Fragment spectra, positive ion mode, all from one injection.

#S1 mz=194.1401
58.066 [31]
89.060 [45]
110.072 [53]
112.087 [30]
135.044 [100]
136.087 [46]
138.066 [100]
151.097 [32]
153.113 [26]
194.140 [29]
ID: Best ion formula, uncertain: C9H16N5+. RT = 4.6 min.
Fragment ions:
- 58.066 C3H8N+
- 110.072 C5H8N3+
- 112.087 C5H10N3+
- 136.087 C7H10N3+
- 151.097 C7H11N4+
- 153.113 C7H13N4+
- 194.140 C9H16N5+ (precursor)

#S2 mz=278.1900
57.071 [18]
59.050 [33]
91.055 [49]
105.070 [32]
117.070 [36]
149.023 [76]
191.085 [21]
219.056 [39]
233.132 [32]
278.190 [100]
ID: Composition C20H24N+; not identified further. RT = 4.6 min.
Fragment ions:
- 57.071 C4H9+
- 91.055 C7H7+
- 105.070 C8H9+
- 117.070 C9H9+
- 191.085 C15H11+
- 233.132 C18H17+
- 278.190 C20H24N+ (precursor)

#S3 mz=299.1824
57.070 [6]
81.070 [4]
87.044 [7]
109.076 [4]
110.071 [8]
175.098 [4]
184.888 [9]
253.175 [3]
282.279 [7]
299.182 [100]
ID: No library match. No formula scored well. By mass alone: 110.071 C5H8N3+, 87.044 C4H7O2+, 81.070 C6H9+, 57.070 C4H9+. RT = 4.7 min

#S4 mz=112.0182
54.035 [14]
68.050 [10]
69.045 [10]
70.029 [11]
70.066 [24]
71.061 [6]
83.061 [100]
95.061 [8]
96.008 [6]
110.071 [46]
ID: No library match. No formula scored well. RT = 4.7 min

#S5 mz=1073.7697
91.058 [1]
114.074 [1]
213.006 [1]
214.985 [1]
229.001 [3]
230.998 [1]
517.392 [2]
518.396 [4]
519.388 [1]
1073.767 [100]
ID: Likely siloxane background ion. A better scan would help confirm this. RT = 4.7 min

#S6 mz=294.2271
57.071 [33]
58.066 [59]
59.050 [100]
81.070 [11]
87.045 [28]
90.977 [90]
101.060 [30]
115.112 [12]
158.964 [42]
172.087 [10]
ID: Best ion formula, uncertain: C14H32NO5+. A better scan would help confirm this. RT = 4.8 min.
Fragment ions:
- 57.071 C4H9+
- 59.050 C3H7O+
- 81.070 C6H9+
- 87.045 C4H7O2+
- 101.060 C5H9O2+
- 115.112 C7H15O+

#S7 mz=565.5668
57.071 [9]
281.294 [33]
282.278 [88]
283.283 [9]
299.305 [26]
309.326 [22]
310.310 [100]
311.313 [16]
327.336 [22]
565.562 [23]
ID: Best ion formula, uncertain: C36H73N2O2+. Another ion of the same compound would help confirm this. RT = 4.8 min.
Fragment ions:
- 57.071 C4H9+
- 299.305 C18H39N2O+
- 309.326 C20H41N2+
- 310.310 C20H40NO+
- 327.336 C20H43N2O+
- 565.562 C36H73N2O2+ (precursor)

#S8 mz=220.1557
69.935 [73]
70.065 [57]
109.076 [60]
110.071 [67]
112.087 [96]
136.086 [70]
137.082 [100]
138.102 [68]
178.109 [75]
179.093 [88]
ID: Best ion formula, uncertain: C11H18N5+. RT = 4.8 min.
Fragment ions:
- 70.065 C4H8N+
- 109.076 C6H9N2+
- 110.071 C5H8N3+
- 112.087 C5H10N3+
- 136.086 C7H10N3+
- 137.082 C6H9N4+
- 138.102 C7H12N3+
- 178.109 C8H12N5+

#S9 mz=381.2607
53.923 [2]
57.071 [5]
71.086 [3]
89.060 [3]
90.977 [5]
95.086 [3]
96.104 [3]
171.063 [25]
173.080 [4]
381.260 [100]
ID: Best ion formula, uncertain: C20H38NaO5+. RT = 4.8 min.
Fragment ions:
- 57.071 C4H9+
- 71.086 C5H11+
- 95.086 C7H11+
- 171.063 C6H12NaO4+
- 381.260 C20H38NaO5+ (precursor)

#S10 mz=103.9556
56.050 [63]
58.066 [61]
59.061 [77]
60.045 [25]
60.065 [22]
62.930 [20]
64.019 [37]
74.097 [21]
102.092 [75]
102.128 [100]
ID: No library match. No formula scored well. RT = 4.8 min

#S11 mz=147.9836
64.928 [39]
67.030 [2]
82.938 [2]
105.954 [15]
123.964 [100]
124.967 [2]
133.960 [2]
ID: Likely inorganic or metal-containing ion. RT = 4.8 min

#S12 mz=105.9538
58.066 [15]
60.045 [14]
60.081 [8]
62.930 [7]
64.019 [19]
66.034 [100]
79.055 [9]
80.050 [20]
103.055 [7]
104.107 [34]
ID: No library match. No formula scored well. RT = 4.8 min

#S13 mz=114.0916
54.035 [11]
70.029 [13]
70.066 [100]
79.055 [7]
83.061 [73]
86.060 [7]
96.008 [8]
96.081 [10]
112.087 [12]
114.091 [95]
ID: Likely formula C6H11NO ([M+H]+, ion C6H12NO+). RT = 4.8 min.
Fragment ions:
- 54.035 C3H4N+
- 70.029 C3H4NO+
- 70.066 C4H8N+
- 79.055 C6H7+
- 86.060 C4H8NO+
- 96.081 C6H10N+
- 114.091 C6H12NO+ (precursor)

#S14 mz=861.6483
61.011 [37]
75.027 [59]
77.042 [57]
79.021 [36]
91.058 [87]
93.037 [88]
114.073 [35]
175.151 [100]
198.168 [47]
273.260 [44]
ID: Best ion formula, uncertain: C50H90N2O7P+. Another ion of the same compound would help confirm this. Much of the strong signal is not assigned to this ion. RT = 4.9 min

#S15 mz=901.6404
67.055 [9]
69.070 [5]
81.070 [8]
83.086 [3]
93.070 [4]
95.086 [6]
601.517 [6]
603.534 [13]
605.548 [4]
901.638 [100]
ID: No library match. No formula scored well. By mass alone: 95.086 C7H11+, 93.070 C7H9+, 83.086 C6H11+, 81.070 C6H9+, 69.070 C5H9+, 67.055 C5H7+. RT = 4.9 min

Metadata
Instrument: Q Exactive Plus
Sample: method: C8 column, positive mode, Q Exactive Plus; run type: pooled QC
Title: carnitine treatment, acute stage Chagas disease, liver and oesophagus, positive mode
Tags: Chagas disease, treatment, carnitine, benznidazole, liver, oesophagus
